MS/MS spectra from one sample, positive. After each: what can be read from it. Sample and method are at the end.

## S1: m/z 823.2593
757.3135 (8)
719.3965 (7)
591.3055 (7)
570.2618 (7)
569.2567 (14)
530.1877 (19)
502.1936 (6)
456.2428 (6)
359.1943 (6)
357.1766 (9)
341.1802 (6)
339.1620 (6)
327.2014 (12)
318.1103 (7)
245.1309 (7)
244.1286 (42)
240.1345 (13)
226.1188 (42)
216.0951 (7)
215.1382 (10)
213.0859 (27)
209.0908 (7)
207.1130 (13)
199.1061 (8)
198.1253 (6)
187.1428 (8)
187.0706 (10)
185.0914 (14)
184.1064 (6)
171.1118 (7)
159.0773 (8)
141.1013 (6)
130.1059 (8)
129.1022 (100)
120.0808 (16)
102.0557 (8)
Fragments with one fitting formula: 120.0808 C8H10N+, 102.0557 C4H8NO2+. Elutes at 3.8 min.

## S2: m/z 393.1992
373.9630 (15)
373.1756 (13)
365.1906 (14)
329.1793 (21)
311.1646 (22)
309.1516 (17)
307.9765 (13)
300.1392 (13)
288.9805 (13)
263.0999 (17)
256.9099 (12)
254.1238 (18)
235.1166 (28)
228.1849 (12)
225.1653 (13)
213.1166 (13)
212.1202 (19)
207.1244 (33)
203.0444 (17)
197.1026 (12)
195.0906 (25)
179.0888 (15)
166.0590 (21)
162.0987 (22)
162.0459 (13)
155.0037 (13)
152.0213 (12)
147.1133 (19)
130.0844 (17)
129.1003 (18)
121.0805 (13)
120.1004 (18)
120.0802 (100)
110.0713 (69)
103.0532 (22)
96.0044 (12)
Fragments with one fitting formula: 120.1004 C5H14NO2+, 120.0802 C8H10N+. Elutes at 3.9 min.

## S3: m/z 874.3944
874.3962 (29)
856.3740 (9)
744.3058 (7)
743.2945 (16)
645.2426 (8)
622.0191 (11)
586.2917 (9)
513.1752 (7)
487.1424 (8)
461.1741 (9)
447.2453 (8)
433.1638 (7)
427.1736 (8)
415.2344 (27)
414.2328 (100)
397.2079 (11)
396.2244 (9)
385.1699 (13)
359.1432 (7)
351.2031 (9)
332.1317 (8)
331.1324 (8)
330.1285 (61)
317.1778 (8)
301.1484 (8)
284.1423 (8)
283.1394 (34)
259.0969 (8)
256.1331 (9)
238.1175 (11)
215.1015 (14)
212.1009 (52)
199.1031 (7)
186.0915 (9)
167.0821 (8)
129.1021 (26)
Ion C36H60N9O14S+, likely [M+H]+ of C36H59N9O14S; structure open. Class: Carboxylic acids and derivatives. (p = 0.90). Elutes at 4.0 min.
Assigned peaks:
m/z 129.1021 C6H13N2O+
m/z 186.0915 C12H12NO+
m/z 874.3962 C36H60N9O14S+ (precursor)

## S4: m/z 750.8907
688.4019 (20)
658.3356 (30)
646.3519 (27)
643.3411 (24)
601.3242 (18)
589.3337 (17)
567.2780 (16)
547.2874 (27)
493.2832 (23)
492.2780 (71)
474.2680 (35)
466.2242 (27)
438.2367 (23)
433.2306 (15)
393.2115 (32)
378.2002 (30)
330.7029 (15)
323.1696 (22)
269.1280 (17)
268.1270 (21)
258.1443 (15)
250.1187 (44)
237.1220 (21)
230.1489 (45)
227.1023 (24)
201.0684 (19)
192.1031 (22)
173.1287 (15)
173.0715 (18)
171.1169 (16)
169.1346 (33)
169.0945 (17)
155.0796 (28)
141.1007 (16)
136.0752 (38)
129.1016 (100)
Fragments with one fitting formula: 171.1169 C13H15+. Elutes at 4.1 min.

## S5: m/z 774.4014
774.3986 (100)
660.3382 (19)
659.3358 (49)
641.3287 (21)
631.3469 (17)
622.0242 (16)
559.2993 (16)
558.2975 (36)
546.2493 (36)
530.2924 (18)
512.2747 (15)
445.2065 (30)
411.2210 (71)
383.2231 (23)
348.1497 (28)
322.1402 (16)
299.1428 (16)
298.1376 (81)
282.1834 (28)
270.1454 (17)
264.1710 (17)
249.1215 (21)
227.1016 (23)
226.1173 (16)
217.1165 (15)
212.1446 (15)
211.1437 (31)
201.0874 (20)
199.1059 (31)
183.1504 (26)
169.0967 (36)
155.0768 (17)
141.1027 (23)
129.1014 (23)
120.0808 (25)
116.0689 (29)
Fragments with one fitting formula: 141.1027 C7H13N2O+, 120.0808 C8H10N+. Elutes at 4.2 min.

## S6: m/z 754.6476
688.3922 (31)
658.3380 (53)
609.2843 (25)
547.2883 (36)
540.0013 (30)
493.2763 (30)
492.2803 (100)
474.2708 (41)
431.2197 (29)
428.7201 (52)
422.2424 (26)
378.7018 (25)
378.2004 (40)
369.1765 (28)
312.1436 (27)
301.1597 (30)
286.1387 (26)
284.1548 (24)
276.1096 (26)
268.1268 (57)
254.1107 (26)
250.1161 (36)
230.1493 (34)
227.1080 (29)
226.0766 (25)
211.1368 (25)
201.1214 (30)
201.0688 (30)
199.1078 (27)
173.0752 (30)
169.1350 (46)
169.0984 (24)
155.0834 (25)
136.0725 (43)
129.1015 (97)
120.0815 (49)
Fragments with one fitting formula: 120.0815 C8H10N+. Elutes at 4.3 min.

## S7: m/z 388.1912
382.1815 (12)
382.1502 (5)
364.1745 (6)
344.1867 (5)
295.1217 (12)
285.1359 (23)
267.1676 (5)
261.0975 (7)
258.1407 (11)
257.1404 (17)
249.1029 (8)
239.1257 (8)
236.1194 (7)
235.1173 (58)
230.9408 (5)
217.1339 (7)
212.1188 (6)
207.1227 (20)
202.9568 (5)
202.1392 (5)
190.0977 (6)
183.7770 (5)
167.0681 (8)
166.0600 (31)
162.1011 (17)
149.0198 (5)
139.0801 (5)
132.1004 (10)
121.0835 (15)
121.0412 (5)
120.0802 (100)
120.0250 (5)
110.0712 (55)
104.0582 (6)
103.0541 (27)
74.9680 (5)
Fragments with one fitting formula: 120.0802 C8H10N+, 103.0541 C8H7+. Elutes at 4.8 min.

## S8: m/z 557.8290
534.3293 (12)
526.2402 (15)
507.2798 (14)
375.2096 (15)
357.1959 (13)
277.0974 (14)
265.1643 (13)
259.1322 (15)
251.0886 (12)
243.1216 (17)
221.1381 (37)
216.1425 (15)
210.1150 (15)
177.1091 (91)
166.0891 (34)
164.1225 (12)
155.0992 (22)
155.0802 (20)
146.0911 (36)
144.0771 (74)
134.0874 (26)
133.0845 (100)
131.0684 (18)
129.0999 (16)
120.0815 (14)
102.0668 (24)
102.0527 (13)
Fragments with one fitting formula: 146.0911 C5H12N3O2+, 120.0815 C8H10N+. Elutes at 4.9 min.

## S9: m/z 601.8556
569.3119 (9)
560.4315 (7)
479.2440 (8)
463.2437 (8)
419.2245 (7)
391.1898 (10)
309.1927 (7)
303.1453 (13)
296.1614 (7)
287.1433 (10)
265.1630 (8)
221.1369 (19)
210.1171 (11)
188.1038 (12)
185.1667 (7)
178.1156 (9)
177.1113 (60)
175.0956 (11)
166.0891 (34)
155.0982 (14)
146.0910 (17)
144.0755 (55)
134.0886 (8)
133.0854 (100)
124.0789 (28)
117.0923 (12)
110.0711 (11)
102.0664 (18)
Fragments with one fitting formula: 146.0910 C5H12N3O2+, 144.0755 C5H10N3O2+. Elutes at 5.0 min.

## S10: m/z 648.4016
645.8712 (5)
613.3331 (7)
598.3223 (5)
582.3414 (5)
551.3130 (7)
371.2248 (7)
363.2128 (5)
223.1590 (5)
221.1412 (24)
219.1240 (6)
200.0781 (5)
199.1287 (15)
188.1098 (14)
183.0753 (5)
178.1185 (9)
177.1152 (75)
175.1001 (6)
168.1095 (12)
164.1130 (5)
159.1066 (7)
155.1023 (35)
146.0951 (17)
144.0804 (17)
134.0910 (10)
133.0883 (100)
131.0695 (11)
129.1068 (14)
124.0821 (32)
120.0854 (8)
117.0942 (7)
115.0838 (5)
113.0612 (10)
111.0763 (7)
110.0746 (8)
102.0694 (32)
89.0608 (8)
Fragments with one fitting formula: 144.0804 C10H10N+, 89.0608 C4H9O2+. Elutes at 5.1 min.

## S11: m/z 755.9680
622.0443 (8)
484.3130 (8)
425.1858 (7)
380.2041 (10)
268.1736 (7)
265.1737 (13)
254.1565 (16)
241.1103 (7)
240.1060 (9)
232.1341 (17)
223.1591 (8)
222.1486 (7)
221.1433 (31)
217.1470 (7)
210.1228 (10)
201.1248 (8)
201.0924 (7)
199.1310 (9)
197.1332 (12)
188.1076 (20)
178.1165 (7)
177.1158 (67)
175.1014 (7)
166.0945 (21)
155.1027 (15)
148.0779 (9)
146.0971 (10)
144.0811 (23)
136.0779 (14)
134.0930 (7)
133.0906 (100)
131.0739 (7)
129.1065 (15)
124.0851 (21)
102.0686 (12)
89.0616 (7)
Fragments with one fitting formula: 146.0971 C10H12N+, 144.0811 C10H10N+. Elutes at 5.3 min.

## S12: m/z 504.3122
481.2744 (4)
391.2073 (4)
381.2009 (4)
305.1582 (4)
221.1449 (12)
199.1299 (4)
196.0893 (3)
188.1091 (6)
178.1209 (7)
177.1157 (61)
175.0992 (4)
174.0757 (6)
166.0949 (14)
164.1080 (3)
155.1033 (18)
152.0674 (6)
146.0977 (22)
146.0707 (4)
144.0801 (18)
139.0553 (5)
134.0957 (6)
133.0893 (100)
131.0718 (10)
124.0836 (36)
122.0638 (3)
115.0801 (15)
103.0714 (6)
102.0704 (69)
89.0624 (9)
Ion formula probably C25H46NO9+. The call may need more than this one scan. (p = 0.57). Elutes at 5.4 min.
Assigned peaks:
m/z 174.0757 C7H12NO4+

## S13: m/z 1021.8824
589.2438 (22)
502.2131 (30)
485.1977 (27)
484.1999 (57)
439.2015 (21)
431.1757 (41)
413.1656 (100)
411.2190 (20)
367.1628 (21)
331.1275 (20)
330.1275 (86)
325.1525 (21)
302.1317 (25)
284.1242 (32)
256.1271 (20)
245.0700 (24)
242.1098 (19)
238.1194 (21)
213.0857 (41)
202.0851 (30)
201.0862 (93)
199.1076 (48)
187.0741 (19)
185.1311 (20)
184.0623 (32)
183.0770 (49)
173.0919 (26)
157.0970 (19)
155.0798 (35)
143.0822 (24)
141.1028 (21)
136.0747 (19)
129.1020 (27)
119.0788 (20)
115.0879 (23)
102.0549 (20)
Fragments with one fitting formula: 141.1028 C7H13N2O+, 102.0549 C4H8NO2+. Elutes at 6.0 min.

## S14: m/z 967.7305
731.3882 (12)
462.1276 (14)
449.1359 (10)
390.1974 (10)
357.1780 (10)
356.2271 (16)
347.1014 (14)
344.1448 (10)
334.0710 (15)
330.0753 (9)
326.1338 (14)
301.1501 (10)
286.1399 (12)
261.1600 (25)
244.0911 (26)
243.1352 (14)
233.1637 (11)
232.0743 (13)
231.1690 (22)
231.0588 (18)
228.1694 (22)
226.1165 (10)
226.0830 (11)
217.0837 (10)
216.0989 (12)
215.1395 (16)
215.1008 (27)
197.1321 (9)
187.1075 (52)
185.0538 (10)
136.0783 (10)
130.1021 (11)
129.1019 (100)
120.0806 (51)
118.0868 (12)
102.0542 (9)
Fragments with one fitting formula: 120.0806 C8H10N+, 118.0868 C5H12NO2+, 102.0542 C4H8NO2+. Elutes at 6.6 min.

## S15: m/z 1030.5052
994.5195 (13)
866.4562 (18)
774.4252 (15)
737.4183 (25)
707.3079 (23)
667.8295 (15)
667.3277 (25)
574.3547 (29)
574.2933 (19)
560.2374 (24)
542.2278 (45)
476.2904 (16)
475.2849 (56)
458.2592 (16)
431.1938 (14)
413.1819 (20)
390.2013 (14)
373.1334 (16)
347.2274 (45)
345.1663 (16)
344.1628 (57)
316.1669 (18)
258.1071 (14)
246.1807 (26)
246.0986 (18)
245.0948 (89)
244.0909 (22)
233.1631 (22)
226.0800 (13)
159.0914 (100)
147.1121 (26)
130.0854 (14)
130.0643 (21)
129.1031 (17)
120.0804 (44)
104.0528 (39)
Fragments with one fitting formula: 129.1031 C6H13N2O+, 120.0804 C8H10N+. Elutes at 7.0 min.

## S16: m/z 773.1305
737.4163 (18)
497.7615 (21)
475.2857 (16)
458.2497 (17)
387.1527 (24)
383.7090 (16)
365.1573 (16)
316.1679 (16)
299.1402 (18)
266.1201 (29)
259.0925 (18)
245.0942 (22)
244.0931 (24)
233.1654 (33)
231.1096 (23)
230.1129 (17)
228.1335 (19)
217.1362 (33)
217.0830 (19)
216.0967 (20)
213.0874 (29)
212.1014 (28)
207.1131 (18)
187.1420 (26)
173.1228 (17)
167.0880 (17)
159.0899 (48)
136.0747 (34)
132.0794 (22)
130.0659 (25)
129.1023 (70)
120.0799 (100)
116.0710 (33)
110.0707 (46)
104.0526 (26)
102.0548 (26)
Fragments with one fitting formula: 130.0659 C9H8N+, 116.0710 C5H10NO2+, 102.0548 C4H8NO2+. Elutes at 7.0 min.

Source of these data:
Sample origin: Homo sapiens
Acquired on: maXis
Preparation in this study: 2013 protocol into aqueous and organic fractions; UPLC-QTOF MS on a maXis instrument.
Method: aqueous extract, maXis
Material: gastrointestinal mucosal biopsy or stool
Data set: Human dataset
